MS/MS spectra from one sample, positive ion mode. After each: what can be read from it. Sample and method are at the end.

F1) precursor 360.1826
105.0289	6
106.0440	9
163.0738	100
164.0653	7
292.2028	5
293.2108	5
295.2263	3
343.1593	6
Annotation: [M+NH4]+ of C20H22O5; a weak lead is Di(propylene glycol) dibenzoate, CC(COCC(C)OC(=O)c1ccccc1)OC(=O)c1ccccc1 or something close to it. A better scan would help confirm this. Retention 9.4 min.
Peaks:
  163.0738 C10H11O2+
Structure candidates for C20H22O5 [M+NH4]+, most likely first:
  Di(propylene glycol) dibenzoate, CC(COCC(C)OC(=O)c1ccccc1)OC(=O)c1ccccc1: 0.26
  2-(2-benzoyloxypropoxy)propyl benzoate, CC(COC(=O)c1ccccc1)OCC(C)OC(=O)c1ccccc1: 0.09
  2-(1-benzoyloxypropan-2-yloxy)propyl benzoate, CC(COC(=O)c1ccccc1)OC(C)COC(=O)c1ccccc1: 0.08
  3-(3-benzoyloxypropoxy)propyl benzoate, O=C(OCCCOCCCOC(=O)c1ccccc1)c1ccccc1: 0.06
  none of these: 0.51

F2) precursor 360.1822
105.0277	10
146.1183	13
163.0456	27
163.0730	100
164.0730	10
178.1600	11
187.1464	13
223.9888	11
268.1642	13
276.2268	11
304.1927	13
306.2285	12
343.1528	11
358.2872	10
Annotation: Ion formula probably C20H26NO5+. A better scan would help confirm this. Some main peaks are unassigned, so the spectrum may be mixed. Retention 9.5 min.

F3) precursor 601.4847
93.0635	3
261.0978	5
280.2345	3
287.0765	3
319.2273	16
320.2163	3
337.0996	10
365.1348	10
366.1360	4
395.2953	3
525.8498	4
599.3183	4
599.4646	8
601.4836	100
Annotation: Ion formula probably C36H66NaO5+. This ion alone may not settle the call. Retention 9.5 min.

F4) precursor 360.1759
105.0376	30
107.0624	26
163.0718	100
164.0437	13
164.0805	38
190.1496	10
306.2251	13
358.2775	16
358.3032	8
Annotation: Ion formula probably C20H26NO5+. A better scan would help confirm this. Some main peaks are unassigned, so the spectrum may be mixed. Retention 9.5 min.

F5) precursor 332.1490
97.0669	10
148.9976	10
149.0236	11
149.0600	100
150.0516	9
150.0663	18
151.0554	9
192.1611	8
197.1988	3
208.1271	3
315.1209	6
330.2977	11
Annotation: Ion C18H22NO5+, likely [M+NH4]+ of C18H18O5; structure open. Retention 9.5 min.
Peaks:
  149.0236 C8H5O3+
  149.0600 C9H9O2+
  151.0554 C12H7+
  315.1209 C18H19O5+ (loss of NH3)
Structure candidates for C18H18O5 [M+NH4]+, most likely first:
  Diethylene glycol dibenzoate, O=C(OCCOCCOC(=O)c1ccccc1)c1ccccc1: 0.38
  none of these: 0.62

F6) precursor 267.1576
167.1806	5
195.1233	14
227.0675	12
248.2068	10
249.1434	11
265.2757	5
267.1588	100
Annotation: Ion formula probably C15H23O4+. A better scan would help confirm this. Retention 9.5 min.

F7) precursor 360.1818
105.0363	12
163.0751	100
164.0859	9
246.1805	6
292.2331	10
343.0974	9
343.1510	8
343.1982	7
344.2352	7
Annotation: Ion formula probably C20H26NO5+. A better scan would help confirm this. Retention 9.5 min.
Peaks:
  163.0751 C10H11O2+
  343.1510 C20H23O5+ (loss of NH3)

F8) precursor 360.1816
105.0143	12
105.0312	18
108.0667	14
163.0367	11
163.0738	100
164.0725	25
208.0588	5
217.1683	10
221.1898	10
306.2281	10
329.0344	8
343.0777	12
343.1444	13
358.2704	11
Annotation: Likely Di(propylene glycol) dibenzoate, CC(COCC(C)OC(=O)c1ccccc1)OC(=O)c1ccccc1 or a close isomer (C20H22O5, [M+NH4]+). Likely class: Benzene and substituted derivatives. A better scan would help confirm this. Retention 9.5 min.
Peaks:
  163.0738 C10H11O2+
  208.0588 C10H10NO4+
Structure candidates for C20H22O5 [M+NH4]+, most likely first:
  Di(propylene glycol) dibenzoate, CC(COCC(C)OC(=O)c1ccccc1)OC(=O)c1ccccc1: 0.46
  2-(2-benzoyloxypropoxy)propyl benzoate, CC(COC(=O)c1ccccc1)OCC(C)OC(=O)c1ccccc1: 0.19
  2-(1-benzoyloxypropan-2-yloxy)propyl benzoate, CC(COC(=O)c1ccccc1)OC(C)COC(=O)c1ccccc1: 0.09
  3-(3-benzoyloxypropoxy)propyl benzoate, O=C(OCCCOCCCOC(=O)c1ccccc1)c1ccccc1: 0.08
  none of these: 0.18

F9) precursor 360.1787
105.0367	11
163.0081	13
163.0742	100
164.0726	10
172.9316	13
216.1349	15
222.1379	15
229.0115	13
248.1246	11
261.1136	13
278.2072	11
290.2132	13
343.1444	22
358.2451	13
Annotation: Likely Di(propylene glycol) dibenzoate, CC(COCC(C)OC(=O)c1ccccc1)OC(=O)c1ccccc1 or a close isomer (C20H22O5, [M+NH4]+). Likely class: Benzene and substituted derivatives. A better scan would help confirm this. Retention 9.5 min.
Peaks:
  163.0742 C10H11O2+
  261.1136 C15H17O4+ (loss of C5H9NO)
Structure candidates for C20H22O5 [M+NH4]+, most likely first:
  Di(propylene glycol) dibenzoate, CC(COCC(C)OC(=O)c1ccccc1)OC(=O)c1ccccc1: 0.46
  2-(2-benzoyloxypropoxy)propyl benzoate, CC(COC(=O)c1ccccc1)OCC(C)OC(=O)c1ccccc1: 0.19
  2-(1-benzoyloxypropan-2-yloxy)propyl benzoate, CC(COC(=O)c1ccccc1)OC(C)COC(=O)c1ccccc1: 0.09
  3-(3-benzoyloxypropoxy)propyl benzoate, O=C(OCCCOCCCOC(=O)c1ccccc1)c1ccccc1: 0.08
  none of these: 0.18

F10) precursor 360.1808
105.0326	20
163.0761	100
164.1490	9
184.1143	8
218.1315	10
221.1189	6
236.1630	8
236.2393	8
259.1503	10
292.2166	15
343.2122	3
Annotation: Ion formula probably C20H26NO5+. A better scan would help confirm this. Retention 9.6 min.
Peaks:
  105.0326 C7H5O+
  163.0761 C10H11O2+
  221.1189 C13H17O3+
  236.1630 C14H22NO2+

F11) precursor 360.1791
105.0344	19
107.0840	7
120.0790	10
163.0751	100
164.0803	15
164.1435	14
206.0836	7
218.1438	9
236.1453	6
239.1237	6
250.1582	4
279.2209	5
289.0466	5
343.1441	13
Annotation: [M+NH4]+ of C20H22O5; best candidate, uncertain: Di(propylene glycol) dibenzoate, CC(COCC(C)OC(=O)c1ccccc1)OC(=O)c1ccccc1. Likely class: Benzene and substituted derivatives. Retention 9.6 min.
Peaks:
  105.0344 C7H5O+
  107.0840 C8H11+
  163.0751 C10H11O2+
  164.1435 C11H18N+
  236.1453 C17H18N+
Structure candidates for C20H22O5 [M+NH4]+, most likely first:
  Di(propylene glycol) dibenzoate, CC(COCC(C)OC(=O)c1ccccc1)OC(=O)c1ccccc1: 0.59
  2-(2-benzoyloxypropoxy)propyl benzoate, CC(COC(=O)c1ccccc1)OCC(C)OC(=O)c1ccccc1: 0.14
  2-(1-benzoyloxypropan-2-yloxy)propyl benzoate, CC(COC(=O)c1ccccc1)OC(C)COC(=O)c1ccccc1: 0.06
  3-(3-benzoyloxypropoxy)propyl benzoate, O=C(OCCCOCCCOC(=O)c1ccccc1)c1ccccc1: 0.04
  none of these: 0.17

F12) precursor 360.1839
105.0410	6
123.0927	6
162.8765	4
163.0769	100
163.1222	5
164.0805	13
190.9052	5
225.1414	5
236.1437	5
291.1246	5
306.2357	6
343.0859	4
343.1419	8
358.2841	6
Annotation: [M+NH4]+ of C20H22O5; best candidate, uncertain: Di(propylene glycol) dibenzoate, CC(COCC(C)OC(=O)c1ccccc1)OC(=O)c1ccccc1. Likely class: Benzene and substituted derivatives. A better scan would help confirm this. Retention 9.7 min.
Peaks:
  163.0769 C10H11O2+
  236.1437 C17H18N+
  291.1246 C16H19O5+ (loss of C4H7N)
Structure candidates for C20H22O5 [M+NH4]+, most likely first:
  Di(propylene glycol) dibenzoate, CC(COCC(C)OC(=O)c1ccccc1)OC(=O)c1ccccc1: 0.56
  2-(2-benzoyloxypropoxy)propyl benzoate, CC(COC(=O)c1ccccc1)OCC(C)OC(=O)c1ccccc1: 0.10
  2-(1-benzoyloxypropan-2-yloxy)propyl benzoate, CC(COC(=O)c1ccccc1)OC(C)COC(=O)c1ccccc1: 0.05
  3-(3-benzoyloxypropoxy)propyl benzoate, O=C(OCCCOCCCOC(=O)c1ccccc1)c1ccccc1: 0.04
  none of these: 0.25

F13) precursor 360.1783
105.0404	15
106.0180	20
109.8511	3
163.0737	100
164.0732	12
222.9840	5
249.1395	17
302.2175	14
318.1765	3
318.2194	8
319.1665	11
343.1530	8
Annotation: [M+NH4]+ of C20H22O5; best candidate, uncertain: Di(propylene glycol) dibenzoate, CC(COCC(C)OC(=O)c1ccccc1)OC(=O)c1ccccc1. Likely class: Benzene and substituted derivatives. A better scan would help confirm this. Retention 9.7 min.
Peaks:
  163.0737 C10H11O2+
  343.1530 C20H23O5+ (loss of NH3)
Structure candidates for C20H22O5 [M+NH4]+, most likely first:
  Di(propylene glycol) dibenzoate, CC(COCC(C)OC(=O)c1ccccc1)OC(=O)c1ccccc1: 0.56
  2-(2-benzoyloxypropoxy)propyl benzoate, CC(COC(=O)c1ccccc1)OCC(C)OC(=O)c1ccccc1: 0.10
  2-(1-benzoyloxypropan-2-yloxy)propyl benzoate, CC(COC(=O)c1ccccc1)OC(C)COC(=O)c1ccccc1: 0.05
  3-(3-benzoyloxypropoxy)propyl benzoate, O=C(OCCCOCCCOC(=O)c1ccccc1)c1ccccc1: 0.04
  none of these: 0.25

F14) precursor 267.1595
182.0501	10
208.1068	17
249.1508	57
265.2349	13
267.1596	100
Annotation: Ion formula probably C15H23O4+. A better scan would help confirm this. Retention 9.7 min.
Peaks:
  249.1508 C15H21O3+ (loss of H2O)
  267.1596 C15H23O4+ precursor
Structure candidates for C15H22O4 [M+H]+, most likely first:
  methyl 4-[4-(3-hydroxybutyl)phenoxy]butanoate, COC(=O)CCCOc1ccc(CCC(C)O)cc1: 0.10
  Sambucinol, CC1=CC23OC4C(O)CC(C)(C4(CO)O2)C3(C)CC1: 0.03
  none of these: 0.87

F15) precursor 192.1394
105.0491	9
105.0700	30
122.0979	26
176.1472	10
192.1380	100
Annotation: Ion formula probably C12H18NO+. Retention 9.7 min.
Peaks:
  105.0700 C8H9+ (loss of C4H9NO)
  122.0979 C8H12N+ (loss of C4H6O)
  192.1380 C12H18NO+ precursor
Structure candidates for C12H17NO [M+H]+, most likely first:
  C4 0 N-Acyl 2-phenylethylamine, CCCC(=O)NCCc1ccccc1: 0.37
  N-Phenethylisobutyramide, CC(C)C(=O)NCCc1ccccc1: 0.13
  none of these: 0.50

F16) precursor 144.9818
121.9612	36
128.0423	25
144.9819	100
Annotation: Ion formula C5H2N2NaS+; adduct and structure open. A better scan would help confirm this. Retention 9.8 min.

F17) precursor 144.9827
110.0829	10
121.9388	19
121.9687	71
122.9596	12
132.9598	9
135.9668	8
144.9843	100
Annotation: Ion formula probably C5H2N2NaS+. Retention 9.8 min.

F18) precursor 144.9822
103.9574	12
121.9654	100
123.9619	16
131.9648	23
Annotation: Ion formula probably C5H2N2NaS+. A better scan would help confirm this. Some main peaks are unassigned, so the spectrum may be mixed. Retention 9.9 min.

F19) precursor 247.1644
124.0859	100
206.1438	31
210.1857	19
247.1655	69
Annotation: Ion formula probably C12H19N6+. A better scan would help confirm this. Retention 9.9 min.
Peaks:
  124.0859 C6H10N3+
  247.1655 C12H19N6+ precursor

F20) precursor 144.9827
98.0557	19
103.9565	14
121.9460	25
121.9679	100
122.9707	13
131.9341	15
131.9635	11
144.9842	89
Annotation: Ion formula probably C5H2N2NaS+. A better scan would help confirm this. Some main peaks are unassigned, so the spectrum may be mixed. Retention 9.9 min.

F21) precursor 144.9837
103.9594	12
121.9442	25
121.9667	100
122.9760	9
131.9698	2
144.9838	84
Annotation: Ion formula probably C5H2N2NaS+. A better scan would help confirm this. Some main peaks are unassigned, so the spectrum may be mixed. Retention 9.9 min.

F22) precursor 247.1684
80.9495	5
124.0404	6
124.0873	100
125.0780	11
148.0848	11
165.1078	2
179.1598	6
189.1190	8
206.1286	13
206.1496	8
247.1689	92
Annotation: Ion formula probably C12H19N6+. A better scan would help confirm this. Retention 9.9 min.
Peaks:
  124.0873 C6H10N3+
  247.1689 C12H19N6+ precursor

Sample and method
Source given for the study: environmental samples
Mass spectrometer: maXis
Method: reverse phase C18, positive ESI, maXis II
Setting: semi-arid steppe facility
Material: soil swab near human cadaver
Treatment: cadaver decomposition
Dataset: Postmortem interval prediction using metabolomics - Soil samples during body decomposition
